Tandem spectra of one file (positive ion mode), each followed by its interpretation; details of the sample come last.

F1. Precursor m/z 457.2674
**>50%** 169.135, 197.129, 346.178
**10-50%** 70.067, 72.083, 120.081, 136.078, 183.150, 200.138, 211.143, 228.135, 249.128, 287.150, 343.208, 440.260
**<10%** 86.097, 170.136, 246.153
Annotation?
Best ion formula, uncertain: C21H37N4O7+. tR 3.7 min.

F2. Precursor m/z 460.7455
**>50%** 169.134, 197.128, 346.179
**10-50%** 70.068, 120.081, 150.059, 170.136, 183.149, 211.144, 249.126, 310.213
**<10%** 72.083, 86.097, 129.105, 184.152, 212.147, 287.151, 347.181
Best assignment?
Small ions: 169.134 C9H17N2O+, 120.081 C8H10N+, 86.097 C5H12N+. tR 3.7 min.

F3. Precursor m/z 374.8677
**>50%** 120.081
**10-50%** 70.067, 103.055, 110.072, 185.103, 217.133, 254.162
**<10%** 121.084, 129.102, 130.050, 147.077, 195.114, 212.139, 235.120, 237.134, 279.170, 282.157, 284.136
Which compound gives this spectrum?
Small ions: 130.050 C5H8NO3+, 120.081 C8H10N+, 103.055 C8H7+. tR 3.7 min.

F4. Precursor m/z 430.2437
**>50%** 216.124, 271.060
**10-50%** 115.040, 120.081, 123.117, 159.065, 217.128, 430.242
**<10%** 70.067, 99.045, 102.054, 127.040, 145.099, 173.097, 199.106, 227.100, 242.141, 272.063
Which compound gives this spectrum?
Ion C21H36NO8+, likely [M+H]+ of C21H35NO8; structure open. tR 3.9 min.
Chance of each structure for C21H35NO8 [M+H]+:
COC(=O)CCC(=O)OCCN1C(C)(C)CC(OC(=O)CCC(=O)OC)CC1(C)C: 43%
CC1(C)CC(OC(=O)CCCC(=O)O)CC(C)(C)N1CCOC(=O)CCCC(=O)O (in silico): 5%
other: 52%

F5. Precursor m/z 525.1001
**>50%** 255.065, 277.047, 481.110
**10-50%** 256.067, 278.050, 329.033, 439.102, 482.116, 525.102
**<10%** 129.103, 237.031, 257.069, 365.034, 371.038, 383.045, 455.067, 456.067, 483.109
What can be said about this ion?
[M+Na]+ of C24H22O12; probably Malonyldaidzin, O=C(O)CC(=O)OCC1OC(Oc2ccc3c(=O)c(-c4ccc(O)cc4)coc3c2)C(O)C(O)C1O or a near isomer. tR 3.9 min.
Chance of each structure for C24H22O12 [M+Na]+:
Malonyldaidzin, O=C(O)CC(=O)OCC1OC(Oc2ccc3c(=O)c(-c4ccc(O)cc4)coc3c2)C(O)C(O)C1O: 43%
O=C(O)CC(=O)OCC1OC(Oc2cc(O)c3c(=O)c(-c4ccccc4)coc3c2)C(O)C(O)C1O: 7%
other: 50%

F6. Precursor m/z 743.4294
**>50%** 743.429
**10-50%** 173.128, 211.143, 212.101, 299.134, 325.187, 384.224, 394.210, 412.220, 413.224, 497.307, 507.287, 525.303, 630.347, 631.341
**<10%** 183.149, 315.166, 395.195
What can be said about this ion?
No annotation. tR 4.0 min.

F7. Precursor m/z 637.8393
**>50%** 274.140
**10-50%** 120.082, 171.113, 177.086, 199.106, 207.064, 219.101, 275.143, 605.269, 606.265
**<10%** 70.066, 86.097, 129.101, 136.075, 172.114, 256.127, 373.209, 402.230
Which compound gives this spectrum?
Small ions: 86.097 C5H12N+, 70.066 C4H8N+. tR 4.0 min.

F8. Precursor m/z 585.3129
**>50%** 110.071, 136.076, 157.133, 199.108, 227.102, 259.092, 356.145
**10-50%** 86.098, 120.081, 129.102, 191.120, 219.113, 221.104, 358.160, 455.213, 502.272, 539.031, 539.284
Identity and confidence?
Small ions: 120.081 C8H10N+, 110.071 C5H8N3+. tR 4.1 min.

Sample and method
Source given for the study: food metagenome
MS platform: maXis
Beverage category: complex
Material: strawberry protein shake
Method: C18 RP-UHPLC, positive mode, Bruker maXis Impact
Extract: ethanol extraction
Title: GFOP beverage
Tags: food, beverage
MassIVE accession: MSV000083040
